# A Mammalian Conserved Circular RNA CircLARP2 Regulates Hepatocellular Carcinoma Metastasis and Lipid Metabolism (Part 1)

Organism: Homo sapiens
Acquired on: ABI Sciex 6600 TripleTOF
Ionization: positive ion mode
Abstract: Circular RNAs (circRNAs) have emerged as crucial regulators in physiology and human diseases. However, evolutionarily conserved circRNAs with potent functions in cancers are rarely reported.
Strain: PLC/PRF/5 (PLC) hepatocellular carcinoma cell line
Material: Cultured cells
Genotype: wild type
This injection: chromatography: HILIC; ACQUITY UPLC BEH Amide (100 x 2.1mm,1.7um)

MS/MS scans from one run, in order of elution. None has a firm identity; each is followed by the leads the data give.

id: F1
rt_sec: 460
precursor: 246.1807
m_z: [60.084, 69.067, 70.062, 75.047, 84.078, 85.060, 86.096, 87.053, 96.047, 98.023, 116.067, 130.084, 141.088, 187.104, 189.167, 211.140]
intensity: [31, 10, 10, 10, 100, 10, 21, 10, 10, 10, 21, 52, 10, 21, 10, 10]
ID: Composition C11H24N3O3+; not identified further. A better scan would help confirm this.

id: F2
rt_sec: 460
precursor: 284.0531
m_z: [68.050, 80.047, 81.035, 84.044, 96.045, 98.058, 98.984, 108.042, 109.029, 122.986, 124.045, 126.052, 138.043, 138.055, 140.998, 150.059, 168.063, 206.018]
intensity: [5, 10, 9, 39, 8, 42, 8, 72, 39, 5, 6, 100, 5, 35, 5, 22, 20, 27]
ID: Ion formula probably C8H15NO8P+.
Assigned peaks: 68.050 C4H6N+ | 84.044 C4H6NO+ | 96.045 C5H6NO+ | 98.984 H4O4P+ | 109.029 C6H5O2+ | 138.055 C7H8NO2+

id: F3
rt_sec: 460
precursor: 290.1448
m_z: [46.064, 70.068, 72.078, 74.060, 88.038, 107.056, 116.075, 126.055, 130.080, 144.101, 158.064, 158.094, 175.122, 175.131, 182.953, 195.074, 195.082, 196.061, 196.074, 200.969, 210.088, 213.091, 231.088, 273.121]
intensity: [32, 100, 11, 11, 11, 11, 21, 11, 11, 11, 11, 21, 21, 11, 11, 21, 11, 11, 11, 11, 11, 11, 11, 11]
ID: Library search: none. No confident formula. Small ions: 88.038 C3H6NO2+, 74.060 C3H8NO+, 46.064 C2H8N+.

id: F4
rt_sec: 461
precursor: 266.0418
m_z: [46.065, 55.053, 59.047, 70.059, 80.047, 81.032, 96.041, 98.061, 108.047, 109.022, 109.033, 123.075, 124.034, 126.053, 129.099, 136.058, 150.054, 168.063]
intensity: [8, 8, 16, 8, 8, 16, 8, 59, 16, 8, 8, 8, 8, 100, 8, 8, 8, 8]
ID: Ion formula probably C8H13NO7P+. A better scan would help confirm this.
Assigned peaks: 46.065 C2H8N+ | 55.053 C4H7+ | 98.061 C5H8NO+ | 126.053 C6H8NO2+

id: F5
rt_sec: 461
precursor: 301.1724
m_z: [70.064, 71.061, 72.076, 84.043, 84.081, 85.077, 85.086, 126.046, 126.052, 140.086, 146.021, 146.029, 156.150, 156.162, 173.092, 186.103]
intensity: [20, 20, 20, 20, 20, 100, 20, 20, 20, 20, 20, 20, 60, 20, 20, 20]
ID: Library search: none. No confident formula. Small ions: 85.077 C4H9N2+, 84.081 C5H10N+, 71.061 C3H7N2+. The spectrum may be mixed.

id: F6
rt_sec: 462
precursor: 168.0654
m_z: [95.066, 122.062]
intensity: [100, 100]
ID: Ion formula probably C8H10NO3+. May be an in-source fragment.

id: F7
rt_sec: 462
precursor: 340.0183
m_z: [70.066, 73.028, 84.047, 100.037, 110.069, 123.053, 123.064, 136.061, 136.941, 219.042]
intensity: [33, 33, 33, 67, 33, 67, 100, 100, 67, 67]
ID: Tentatively N-Acetyl-D-Glucosamine 6-Phosphate, CC(=O)NC1C(O)OC(COP(=O)(O)O)C(O)C1O (C8H16NO9P, [M+K]+). Likely class: Organooxygen compounds. Another ion of the same compound would help confirm this.
Assigned peaks: 70.066 C4H8N+ | 73.028 C3H5O2+ | 123.064 C4H11O4+ | 136.061 C4H10NO4+

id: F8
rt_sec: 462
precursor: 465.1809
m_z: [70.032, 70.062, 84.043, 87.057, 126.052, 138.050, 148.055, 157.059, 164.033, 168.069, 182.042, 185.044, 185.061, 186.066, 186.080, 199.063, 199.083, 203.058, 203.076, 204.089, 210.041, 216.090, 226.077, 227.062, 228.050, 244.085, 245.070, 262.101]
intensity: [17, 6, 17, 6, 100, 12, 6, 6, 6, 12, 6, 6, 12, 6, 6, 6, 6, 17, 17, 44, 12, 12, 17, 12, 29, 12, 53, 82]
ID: Ion formula probably C17H29N4O11+. A better scan would help confirm this.
Candidates for C17H28N4O11 [M+H]+, with the chance of each: 0.07 CC(=O)NC1C(OCCn2c(=O)n(CCO)c(=O)n(CCO)c2=O)OC(CO)C(O)C1O | 0.04 CC(=O)NC1C(NC(=O)CC(N)C(=O)NC(CCC(=O)O)C(=O)O)OC(CO)C(O)C1O (in silico) | 0.89 not listed
Assigned peaks: 199.083 C7H11N4O3+ | 203.076 C6H11N4O4+ | 227.062 C4H11N4O7+ | 228.050 C9H10NO6+ | 244.085 C16H10N3+ | 245.070 C16H9N2O+ | 262.101 C9H16N3O6+
